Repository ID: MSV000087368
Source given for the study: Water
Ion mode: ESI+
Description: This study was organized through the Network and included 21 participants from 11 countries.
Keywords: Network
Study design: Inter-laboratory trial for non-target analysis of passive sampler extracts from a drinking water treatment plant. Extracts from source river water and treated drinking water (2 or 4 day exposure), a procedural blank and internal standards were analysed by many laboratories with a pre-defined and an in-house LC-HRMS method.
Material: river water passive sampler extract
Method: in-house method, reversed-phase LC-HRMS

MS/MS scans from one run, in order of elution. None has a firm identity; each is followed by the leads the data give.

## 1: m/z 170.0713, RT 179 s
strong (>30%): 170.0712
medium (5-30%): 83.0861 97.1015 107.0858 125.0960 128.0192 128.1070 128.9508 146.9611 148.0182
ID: Small ions: 107.0858 C8H11+.

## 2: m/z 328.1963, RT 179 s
strong (>30%): 73.0292 [C3H5O2+] 89.0602 [C4H9O2+] 98.9846 133.0859 [C6H13O3+]
medium (5-30%): 100.1126 107.0859 [C8H11+] 127.0505 271.1687 286.1563 287.1642
ID: Tentatively O=COCCOCCOCCOCCOCCOCCO (C13H26O8, [M+NH4]+).
Chance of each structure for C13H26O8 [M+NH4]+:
O=COCCOCCOCCOCCOCCOCCO (66%)
something else (34%)

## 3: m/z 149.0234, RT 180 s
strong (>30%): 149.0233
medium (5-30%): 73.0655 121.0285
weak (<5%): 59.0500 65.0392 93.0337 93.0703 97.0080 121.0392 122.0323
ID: Composition C8H5O3+; not identified further. May be an in-source fragment.
